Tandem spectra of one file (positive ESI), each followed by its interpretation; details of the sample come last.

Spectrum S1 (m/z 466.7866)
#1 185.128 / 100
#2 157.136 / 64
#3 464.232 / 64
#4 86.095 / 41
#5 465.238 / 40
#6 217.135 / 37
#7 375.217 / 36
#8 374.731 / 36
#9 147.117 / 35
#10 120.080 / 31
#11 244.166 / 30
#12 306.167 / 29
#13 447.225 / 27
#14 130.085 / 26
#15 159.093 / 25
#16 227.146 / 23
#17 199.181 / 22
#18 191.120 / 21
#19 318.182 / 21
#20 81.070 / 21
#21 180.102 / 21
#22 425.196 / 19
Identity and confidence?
Low-mass fragments fit 147.117 C11H15+, 86.095 C5H12N+. Formula: undetermined. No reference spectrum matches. Elutes at 238 s.

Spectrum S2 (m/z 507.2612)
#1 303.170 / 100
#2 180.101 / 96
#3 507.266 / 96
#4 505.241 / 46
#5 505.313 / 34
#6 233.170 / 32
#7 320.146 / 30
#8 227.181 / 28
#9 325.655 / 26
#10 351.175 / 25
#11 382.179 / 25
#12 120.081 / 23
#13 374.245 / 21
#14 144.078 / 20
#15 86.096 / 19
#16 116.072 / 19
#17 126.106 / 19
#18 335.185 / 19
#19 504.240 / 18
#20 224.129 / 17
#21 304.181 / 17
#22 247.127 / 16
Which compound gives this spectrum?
Mass differences fit C8H13NO5 to 304.181. Low-mass fragments fit 116.072 C5H10NO2+, 86.096 C5H12N+. Formula: undetermined. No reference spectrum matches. Elutes at 243 s.

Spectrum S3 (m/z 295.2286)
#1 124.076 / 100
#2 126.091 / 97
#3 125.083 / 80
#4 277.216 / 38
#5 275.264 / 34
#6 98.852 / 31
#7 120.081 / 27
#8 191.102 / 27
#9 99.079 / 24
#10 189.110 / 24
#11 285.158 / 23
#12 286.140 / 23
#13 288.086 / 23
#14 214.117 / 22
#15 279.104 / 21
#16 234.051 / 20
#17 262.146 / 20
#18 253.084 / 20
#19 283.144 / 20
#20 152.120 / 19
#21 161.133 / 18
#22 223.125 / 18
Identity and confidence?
Low-mass fragments fit 161.133 C12H17+. Formula: undetermined. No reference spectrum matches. Elutes at 247 s.

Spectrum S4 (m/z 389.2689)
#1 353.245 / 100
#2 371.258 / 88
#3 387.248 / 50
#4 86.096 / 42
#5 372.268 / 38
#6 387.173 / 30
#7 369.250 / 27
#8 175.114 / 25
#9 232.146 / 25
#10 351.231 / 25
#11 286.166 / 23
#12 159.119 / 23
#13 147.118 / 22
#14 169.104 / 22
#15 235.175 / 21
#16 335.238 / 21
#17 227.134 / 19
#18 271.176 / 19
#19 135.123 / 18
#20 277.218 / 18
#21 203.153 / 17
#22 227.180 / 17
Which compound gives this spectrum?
Mass differences fit H2O to 371.258, 2 H2O to 353.245, 3 H2O to 335.238. Low-mass fragments fit 86.096 C5H12N+. Formula: undetermined. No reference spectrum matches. Elutes at 250 s.

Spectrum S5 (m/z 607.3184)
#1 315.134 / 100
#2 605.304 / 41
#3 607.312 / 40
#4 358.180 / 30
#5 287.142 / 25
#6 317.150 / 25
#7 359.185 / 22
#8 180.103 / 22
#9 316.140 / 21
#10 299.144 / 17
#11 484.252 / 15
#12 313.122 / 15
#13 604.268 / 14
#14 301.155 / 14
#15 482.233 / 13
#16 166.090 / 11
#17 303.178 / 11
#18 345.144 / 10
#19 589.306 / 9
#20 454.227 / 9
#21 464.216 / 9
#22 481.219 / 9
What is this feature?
Likely formula C33H42N4O7 ([M+H]+, ion C33H43N4O7+). This scan alone may not settle the call. Elutes at 256 s.

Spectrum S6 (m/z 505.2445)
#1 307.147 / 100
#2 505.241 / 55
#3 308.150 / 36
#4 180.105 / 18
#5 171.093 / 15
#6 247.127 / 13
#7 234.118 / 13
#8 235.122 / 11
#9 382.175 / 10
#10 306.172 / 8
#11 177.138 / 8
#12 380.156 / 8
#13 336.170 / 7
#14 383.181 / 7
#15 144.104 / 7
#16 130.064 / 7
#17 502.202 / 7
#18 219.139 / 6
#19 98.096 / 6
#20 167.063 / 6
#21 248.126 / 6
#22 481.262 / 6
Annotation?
Low-mass fragments fit 98.096 C6H12N+. Formula: undetermined. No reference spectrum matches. Elutes at 256 s.

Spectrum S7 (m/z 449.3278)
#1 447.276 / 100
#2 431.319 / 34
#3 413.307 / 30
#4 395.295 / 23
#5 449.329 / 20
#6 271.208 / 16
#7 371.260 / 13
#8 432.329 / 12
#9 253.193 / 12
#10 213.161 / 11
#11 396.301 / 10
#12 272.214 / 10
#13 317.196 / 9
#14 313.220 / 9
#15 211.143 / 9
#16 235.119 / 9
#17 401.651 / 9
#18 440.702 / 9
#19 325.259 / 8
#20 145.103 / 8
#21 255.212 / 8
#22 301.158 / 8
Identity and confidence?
Mass differences fit H2O to 431.319, 2 H2O to 413.307, 3 H2O to 395.295. Assigned ions: 431.319 C27H43O4+, 413.307 C27H41O3+, 395.295 C27H39O2+, 371.260 C24H35O3+, 271.208 C19H27O+, 213.161 C16H21+. Tentative composition C27H45O5+. Likely class: Steroids and steroid derivatives. Elutes at 258 s.

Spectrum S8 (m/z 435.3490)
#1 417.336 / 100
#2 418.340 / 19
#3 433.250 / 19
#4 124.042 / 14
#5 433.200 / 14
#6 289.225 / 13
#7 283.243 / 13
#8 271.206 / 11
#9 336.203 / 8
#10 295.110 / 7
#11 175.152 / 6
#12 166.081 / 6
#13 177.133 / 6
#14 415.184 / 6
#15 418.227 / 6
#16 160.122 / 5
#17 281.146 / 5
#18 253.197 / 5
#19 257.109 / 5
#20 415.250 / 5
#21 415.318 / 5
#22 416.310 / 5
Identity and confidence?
Mass differences fit H2O to 417.336. Tentative composition C27H47O4+. Elutes at 259 s.

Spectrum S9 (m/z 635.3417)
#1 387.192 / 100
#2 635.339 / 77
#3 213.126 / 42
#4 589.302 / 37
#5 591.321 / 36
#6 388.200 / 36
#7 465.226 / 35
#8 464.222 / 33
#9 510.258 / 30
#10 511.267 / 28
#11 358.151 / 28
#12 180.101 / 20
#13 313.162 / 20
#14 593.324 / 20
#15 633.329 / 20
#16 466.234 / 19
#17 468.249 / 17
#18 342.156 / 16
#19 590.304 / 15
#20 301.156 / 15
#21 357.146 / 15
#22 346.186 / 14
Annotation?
Mass differences fit C2H6O to 589.302. Formula: undetermined. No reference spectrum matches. Elutes at 260 s.

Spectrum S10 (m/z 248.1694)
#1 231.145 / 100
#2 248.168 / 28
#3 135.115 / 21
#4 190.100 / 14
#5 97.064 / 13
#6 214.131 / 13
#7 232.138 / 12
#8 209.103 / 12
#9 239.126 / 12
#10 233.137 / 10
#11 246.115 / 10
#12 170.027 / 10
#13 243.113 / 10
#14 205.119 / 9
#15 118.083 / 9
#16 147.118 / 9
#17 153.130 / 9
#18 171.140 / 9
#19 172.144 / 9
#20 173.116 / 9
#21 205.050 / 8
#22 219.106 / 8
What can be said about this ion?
Tentative composition C12H26NO2S+. This scan alone may not settle the call. Elutes at 265 s.

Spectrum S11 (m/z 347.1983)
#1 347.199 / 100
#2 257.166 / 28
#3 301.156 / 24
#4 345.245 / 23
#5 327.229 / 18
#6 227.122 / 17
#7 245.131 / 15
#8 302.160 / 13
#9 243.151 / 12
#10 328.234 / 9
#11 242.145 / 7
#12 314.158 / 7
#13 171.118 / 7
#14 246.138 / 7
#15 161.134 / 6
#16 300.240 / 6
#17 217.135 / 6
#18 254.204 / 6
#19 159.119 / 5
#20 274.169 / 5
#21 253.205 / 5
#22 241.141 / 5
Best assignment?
Mass differences fit C2H6O to 301.156. Formula: undetermined. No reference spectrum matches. Elutes at 268 s.

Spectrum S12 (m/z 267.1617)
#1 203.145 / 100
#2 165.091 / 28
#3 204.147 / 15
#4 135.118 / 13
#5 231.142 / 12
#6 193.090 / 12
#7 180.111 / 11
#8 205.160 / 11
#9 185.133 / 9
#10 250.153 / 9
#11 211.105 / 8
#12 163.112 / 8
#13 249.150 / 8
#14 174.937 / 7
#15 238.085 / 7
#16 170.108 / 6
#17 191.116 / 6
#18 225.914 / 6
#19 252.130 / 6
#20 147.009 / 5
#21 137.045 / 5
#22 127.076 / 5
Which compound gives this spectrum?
Mass differences fit 2 H2O to 231.142, CH2O2 + H2O to 203.145, C5H8O4 to 135.118. Fragment formulas: 205.160 C14H21O+, 203.145 C14H19O+, 165.091 C10H13O2+, 135.118 C10H15+. Tentative composition C15H23O4+. Elutes at 269 s.

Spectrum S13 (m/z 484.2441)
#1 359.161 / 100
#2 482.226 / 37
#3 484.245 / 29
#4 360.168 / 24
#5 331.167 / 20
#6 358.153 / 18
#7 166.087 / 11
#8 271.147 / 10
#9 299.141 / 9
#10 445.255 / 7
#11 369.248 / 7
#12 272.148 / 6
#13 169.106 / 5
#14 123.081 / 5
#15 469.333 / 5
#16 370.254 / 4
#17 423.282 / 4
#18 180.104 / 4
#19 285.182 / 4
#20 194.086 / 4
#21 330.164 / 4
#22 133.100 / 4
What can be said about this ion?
Likely formula C26H33N3O6 ([M+H]+, ion C26H34N3O6+). Likely class: Tetrapyrroles and derivatives. This scan alone may not settle the call. Elutes at 273 s.

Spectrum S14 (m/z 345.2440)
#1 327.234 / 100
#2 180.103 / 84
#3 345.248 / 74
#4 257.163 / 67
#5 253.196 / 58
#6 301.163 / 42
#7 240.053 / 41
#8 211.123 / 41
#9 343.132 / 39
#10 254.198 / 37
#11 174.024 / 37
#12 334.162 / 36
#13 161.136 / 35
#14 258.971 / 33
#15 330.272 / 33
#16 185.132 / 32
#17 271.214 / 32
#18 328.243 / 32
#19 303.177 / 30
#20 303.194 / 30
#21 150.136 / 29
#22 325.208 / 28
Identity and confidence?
Mass differences fit H2O to 327.234, C3H6 to 303.194. Formula: undetermined. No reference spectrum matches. Elutes at 273 s.

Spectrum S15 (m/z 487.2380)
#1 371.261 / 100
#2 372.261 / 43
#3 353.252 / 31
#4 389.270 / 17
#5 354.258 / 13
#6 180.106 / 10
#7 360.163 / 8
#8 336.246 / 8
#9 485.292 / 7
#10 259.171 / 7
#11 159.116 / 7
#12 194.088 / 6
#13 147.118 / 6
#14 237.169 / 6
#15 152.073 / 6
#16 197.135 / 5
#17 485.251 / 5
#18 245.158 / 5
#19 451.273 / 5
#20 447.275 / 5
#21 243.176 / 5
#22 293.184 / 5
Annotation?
Peaks explained: 389.270 C24H37O4+, 371.261 C21H39O3S+, 159.116 C12H15+, 147.118 C11H15+. Likely formula C24H38O8S ([M+H]+, ion C24H39O8S+). Elutes at 277 s.
Chance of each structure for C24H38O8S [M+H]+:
CC(CCC(=O)O)C1CCC2C3C(OS(=O)(=O)O)CC4CC(=O)CCC4(C)C3CC(O)C12C 0.31
CC(CCC(=O)O)C1CCC2C3C(O)CC4CC(=O)CCC4(C)C3CC(OS(=O)(=O)O)C12C (in silico) 0.04
CC(CCC(=O)O)C1CCC2C3C(O)C=C4CC(OS(=O)(=O)O)CCC4(C)C3CC(O)C12C (in silico) 0.03
not listed 0.62

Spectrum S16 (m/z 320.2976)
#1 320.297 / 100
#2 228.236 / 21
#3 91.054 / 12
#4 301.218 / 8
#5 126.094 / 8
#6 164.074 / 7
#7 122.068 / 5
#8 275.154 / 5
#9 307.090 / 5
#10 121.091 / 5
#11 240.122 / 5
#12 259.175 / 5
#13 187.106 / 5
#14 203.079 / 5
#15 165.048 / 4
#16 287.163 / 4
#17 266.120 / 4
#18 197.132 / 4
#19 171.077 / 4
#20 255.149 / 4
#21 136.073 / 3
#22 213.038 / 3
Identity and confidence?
Tentative composition C21H38NO+. This scan alone may not settle the call. Elutes at 292 s.

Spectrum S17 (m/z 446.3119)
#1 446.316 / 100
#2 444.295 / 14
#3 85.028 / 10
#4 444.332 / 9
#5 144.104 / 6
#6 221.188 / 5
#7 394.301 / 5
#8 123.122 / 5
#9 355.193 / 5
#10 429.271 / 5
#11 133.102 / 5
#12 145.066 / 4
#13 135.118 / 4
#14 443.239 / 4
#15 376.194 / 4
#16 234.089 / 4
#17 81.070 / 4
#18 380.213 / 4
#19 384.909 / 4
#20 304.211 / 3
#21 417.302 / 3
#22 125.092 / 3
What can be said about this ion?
Low-mass fragments fit 135.118 C10H15+. Formula: undetermined. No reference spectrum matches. Elutes at 293 s.

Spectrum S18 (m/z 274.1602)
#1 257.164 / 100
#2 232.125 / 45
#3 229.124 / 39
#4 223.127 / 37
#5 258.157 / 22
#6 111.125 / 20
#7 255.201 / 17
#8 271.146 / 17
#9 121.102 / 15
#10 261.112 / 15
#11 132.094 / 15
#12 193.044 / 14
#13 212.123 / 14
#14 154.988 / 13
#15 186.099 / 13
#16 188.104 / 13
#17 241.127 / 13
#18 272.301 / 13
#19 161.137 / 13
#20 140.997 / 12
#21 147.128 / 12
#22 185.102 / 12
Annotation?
Low-mass fragments fit 121.102 C9H13+. Formula: undetermined. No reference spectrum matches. Elutes at 297 s.

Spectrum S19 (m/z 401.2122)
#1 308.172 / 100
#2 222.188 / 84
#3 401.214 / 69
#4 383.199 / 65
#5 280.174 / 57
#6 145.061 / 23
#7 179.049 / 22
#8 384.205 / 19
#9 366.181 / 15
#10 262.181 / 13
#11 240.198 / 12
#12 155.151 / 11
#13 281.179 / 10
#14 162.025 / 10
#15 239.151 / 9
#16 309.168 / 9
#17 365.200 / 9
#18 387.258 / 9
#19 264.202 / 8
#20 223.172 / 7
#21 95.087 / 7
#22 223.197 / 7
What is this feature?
Mass differences fit H2O to 383.199. Assigned ions: 383.199 C19H31N2O4S+, 309.168 C17H25O5+, 280.174 C16H26NOS+, 264.202 C13H30NO2S+, 240.198 C14H26NO2+, 145.061 C5H9N2O3+. Likely formula C19H32N2O5S ([M+H]+, ion C19H33N2O5S+). Elutes at 325 s.

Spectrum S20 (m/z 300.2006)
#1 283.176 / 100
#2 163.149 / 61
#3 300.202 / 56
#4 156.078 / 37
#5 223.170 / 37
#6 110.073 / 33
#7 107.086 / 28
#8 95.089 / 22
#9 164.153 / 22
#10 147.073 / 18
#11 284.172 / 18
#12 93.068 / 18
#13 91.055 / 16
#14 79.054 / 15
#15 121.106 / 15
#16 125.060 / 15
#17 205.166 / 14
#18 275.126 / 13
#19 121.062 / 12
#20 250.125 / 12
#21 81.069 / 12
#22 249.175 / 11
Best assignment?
Mass differences fit NH3 to 283.176. Tentative composition C16H30NO2S+. This scan alone may not settle the call. Elutes at 329 s.

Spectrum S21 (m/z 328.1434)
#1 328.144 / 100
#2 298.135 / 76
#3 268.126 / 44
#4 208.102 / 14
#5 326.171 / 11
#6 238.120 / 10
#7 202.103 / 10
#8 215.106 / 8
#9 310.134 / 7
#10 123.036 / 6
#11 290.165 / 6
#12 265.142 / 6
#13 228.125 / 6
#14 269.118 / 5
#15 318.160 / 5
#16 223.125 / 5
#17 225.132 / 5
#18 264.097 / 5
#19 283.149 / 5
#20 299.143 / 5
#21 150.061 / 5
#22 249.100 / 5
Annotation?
Mass differences fit CH2O to 298.135. Candidate ion formulas, none certain: C18H19FN3O2+, score 0.76. Top candidate: [M+H]+ of C18H18FN3O2. Assuming C18H19FN3O2+: peaks explained: 298.135 C17H17FN3O+, 268.126 C16H15FN3+, 238.120 C16H16NO+, 202.103 C13H13FN+. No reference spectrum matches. Elutes at 332 s.

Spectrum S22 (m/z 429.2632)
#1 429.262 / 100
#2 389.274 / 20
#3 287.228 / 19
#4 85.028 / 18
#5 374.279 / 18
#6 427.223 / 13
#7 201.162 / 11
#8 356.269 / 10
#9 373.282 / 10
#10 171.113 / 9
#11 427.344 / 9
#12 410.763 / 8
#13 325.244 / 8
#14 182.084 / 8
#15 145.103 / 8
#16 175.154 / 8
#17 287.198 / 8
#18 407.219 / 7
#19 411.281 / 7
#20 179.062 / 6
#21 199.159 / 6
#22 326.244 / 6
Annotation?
Tentative composition C24H38NaO5+. This scan alone may not settle the call. Elutes at 335 s.

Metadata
Source: Mus musculus
Mass spectrometer: maXis
Study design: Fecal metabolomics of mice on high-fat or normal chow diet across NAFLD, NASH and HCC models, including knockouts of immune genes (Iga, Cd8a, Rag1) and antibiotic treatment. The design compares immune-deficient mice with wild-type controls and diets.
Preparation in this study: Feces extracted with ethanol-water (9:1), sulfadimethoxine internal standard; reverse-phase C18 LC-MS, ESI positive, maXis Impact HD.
This injection: antibiotics: none; extract: ethanol-water (9:1); material: feces; health: NASH, HCC, CD8KO; strain: C57Bl/6; time: 11 months; genotype: Cd8a knockout; treatment: high-fat diet; method: reverse phase C18, ESI positive, maXis Impact HD
Title: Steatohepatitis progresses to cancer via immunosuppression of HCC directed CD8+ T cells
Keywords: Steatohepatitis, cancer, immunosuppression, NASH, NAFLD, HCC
